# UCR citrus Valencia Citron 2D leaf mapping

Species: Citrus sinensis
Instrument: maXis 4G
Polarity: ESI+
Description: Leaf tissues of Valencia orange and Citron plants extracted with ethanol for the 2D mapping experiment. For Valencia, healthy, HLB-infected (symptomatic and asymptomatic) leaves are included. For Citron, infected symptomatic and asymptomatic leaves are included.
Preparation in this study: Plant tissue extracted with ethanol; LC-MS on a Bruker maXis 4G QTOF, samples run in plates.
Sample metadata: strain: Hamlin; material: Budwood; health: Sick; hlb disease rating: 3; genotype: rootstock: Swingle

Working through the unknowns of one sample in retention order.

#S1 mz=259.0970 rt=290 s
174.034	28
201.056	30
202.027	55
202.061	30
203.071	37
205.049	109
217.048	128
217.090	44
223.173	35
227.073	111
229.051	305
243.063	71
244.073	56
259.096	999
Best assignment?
Likely formula C15H14O4 ([M+H]+, ion C15H15O4+). Confidence 0.75.
Annotated peaks: 201.056 = C12H9O3+; 203.071 = C12H11O3+; 205.049 = C11H9O4+; 217.048 = C12H9O4+; 229.051 = C13H9O4+; 243.063 = C14H11O4+; 259.096 = C15H15O4+ (precursor)

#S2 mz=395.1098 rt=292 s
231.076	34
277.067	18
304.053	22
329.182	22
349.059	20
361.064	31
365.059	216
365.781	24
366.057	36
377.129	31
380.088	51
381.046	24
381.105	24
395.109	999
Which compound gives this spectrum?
Likely formula C20H20O7 ([M+Na]+, ion C20H20NaO7+).

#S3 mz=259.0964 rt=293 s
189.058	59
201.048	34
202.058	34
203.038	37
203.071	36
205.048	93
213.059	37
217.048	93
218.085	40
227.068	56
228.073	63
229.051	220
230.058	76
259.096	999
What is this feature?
Likely formula C15H14O4 ([M+H]+, ion C15H15O4+).

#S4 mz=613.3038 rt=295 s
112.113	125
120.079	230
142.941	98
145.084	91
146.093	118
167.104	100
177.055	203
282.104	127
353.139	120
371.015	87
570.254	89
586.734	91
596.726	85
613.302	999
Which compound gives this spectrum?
Likely formula C35H40N4O6 ([M+H]+, ion C35H41N4O6+). This scan alone may not settle the call. Confidence 0.73.
Annotated peaks: 112.113 = C7H14N+; 146.093 = C5H12N3O2+; 167.104 = C5H15N2O4+; 177.055 = C10H9O3+; 613.302 = C35H41N4O6+ (precursor)

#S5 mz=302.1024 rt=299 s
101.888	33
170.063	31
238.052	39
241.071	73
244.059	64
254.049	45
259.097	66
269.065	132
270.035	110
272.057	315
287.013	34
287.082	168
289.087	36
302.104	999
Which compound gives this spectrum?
Likely formula C16H15NO5 ([M+H]+, ion C16H16NO5+).

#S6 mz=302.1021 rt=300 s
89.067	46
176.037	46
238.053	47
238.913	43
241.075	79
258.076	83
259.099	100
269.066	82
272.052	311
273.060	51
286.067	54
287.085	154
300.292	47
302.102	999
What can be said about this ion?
Likely formula C16H15NO5 ([M+H]+, ion C16H16NO5+).

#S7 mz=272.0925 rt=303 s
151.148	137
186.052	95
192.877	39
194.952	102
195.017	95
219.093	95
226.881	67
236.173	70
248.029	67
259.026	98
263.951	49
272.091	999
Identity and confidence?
Best ion formula, uncertain: C15H14NO4+. This scan alone may not settle the call.

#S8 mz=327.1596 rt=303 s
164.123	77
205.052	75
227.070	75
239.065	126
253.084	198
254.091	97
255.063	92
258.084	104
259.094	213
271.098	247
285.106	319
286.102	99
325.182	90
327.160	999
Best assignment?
Likely formula C20H22O4 ([M+H]+, ion C20H23O4+).

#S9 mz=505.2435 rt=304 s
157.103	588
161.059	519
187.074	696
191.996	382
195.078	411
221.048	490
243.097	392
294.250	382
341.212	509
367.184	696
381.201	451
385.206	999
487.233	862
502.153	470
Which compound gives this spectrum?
Precursor loses H2O to 487.233. No formula scored well. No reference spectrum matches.

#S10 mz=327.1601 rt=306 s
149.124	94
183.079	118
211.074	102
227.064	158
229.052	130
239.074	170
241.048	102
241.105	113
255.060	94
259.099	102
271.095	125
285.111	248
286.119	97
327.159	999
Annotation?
Likely formula C20H22O4 ([M+H]+, ion C20H23O4+).

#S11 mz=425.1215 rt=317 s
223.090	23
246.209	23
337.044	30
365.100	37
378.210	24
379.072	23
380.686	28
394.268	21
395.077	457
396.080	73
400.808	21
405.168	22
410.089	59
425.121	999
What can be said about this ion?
Likely formula C21H22O8 ([M+Na]+, ion C21H22NaO8+). Confidence 0.87.
Annotated peaks: 365.100 = C19H18NaO6+; 395.077 = C19H16NaO8+; 425.121 = C21H22NaO8+ (precursor)

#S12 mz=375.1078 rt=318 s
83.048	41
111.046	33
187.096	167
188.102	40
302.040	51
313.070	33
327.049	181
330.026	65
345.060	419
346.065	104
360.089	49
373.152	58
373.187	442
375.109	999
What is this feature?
Ion formula C19H19O8+; adduct and structure open. This scan alone may not settle the call.

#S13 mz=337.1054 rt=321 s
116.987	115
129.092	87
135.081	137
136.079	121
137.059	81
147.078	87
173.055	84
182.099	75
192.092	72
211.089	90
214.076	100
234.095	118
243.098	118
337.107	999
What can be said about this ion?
Ion formula C18H18NaO5+; adduct and structure open. This ion alone may not settle the call.

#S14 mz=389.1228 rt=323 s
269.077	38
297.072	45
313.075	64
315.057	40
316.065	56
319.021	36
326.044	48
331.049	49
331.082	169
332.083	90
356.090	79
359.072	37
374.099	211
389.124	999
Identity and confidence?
Tentatively Artemetin, COc1ccc(-c2oc3cc(OC)c(OC)c(O)c3c(=O)c2OC)cc1OC or a related isomer (C20H20O8, [M+H]+).

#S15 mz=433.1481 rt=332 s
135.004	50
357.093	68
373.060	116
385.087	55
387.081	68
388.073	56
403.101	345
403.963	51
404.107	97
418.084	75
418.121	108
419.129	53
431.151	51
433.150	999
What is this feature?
Likely formula C22H24O9 ([M+H]+, ion C22H25O9+).

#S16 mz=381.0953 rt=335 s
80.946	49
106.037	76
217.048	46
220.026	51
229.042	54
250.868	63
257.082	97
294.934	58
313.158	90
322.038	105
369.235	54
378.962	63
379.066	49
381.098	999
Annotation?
Best ion formula, uncertain: C19H18NaO7+. This scan alone may not settle the call.

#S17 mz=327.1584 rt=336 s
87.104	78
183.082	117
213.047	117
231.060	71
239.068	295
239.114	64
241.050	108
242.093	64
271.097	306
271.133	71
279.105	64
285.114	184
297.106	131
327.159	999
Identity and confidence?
Likely formula C20H22O4 ([M+H]+, ion C20H23O4+).

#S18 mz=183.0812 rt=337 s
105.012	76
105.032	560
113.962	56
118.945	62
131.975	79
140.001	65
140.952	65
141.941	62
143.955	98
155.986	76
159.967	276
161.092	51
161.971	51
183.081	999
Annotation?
Tentatively Benzophenone, O=C(c1ccccc1)c1ccccc1 or a related isomer (C13H10O, [M+H]+).

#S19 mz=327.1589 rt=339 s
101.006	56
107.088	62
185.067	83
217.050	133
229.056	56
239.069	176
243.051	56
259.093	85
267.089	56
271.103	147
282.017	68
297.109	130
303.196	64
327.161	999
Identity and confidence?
Best ion formula, uncertain: C20H23O4+.

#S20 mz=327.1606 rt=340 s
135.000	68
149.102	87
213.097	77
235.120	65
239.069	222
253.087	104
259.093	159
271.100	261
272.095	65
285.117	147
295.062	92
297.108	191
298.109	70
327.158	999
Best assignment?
Best ion formula, uncertain: C20H23O4+.

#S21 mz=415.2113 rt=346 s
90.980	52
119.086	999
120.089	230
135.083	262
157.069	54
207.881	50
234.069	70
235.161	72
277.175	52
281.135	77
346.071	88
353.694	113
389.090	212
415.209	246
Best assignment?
Likely formula C24H30O6 ([M+H]+, ion C24H31O6+). Confidence 0.82.
Annotated peaks: 119.086 = C9H11+; 415.209 = C24H31O6+ (precursor)

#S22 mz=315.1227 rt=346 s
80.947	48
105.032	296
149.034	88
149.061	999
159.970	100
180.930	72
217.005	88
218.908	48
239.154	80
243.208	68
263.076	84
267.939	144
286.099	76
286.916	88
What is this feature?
[M+H]+ of C18H18O5, probably Diethylene glycol dibenzoate, O=C(OCCOCCOC(=O)c1ccccc1)c1ccccc1. Confidence 0.81.
Annotated peaks: 105.032 = C7H5O+ benzoyl; 149.061 = C9H9O2+
Chance of each structure for C18H18O5 [M+H]+: 0.81 Diethylene glycol dibenzoate, O=C(OCCOCCOC(=O)c1ccccc1)c1ccccc1; 0.19 something else

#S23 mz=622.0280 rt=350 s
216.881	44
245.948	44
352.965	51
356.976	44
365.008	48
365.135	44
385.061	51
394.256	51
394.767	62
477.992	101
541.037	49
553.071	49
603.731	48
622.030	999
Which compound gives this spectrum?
No formula scored well. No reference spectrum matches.

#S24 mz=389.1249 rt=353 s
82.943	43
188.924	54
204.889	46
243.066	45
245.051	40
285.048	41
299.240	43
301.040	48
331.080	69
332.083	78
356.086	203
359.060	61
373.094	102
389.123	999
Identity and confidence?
Best ion formula, uncertain: C20H21O8+. This scan alone may not settle the call.

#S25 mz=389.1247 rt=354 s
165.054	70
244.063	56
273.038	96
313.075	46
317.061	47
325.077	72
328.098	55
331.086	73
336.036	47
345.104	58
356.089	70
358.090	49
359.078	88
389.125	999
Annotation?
Best ion formula, uncertain: C20H21O8+. This scan alone may not settle the call.

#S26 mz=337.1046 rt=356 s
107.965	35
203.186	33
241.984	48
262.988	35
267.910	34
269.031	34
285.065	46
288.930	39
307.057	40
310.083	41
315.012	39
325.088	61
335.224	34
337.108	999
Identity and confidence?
Best ion formula, uncertain: C18H18NaO5+. This ion alone may not settle the call.

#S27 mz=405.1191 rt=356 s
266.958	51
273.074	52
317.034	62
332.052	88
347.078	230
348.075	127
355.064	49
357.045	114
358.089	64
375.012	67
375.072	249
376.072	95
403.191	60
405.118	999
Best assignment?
Likely formula C20H20O9 ([M+H]+, ion C20H21O9+).

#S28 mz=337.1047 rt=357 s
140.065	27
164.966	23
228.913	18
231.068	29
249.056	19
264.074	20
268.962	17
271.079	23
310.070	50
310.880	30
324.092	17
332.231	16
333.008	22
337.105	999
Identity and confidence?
Best ion formula, uncertain: C18H18NaO5+. This ion alone may not settle the call.

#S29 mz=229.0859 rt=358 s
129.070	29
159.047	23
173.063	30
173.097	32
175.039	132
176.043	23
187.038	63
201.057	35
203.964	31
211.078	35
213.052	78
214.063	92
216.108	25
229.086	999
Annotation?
Ion formula C14H13O3+; adduct and structure open. This scan alone may not settle the call.
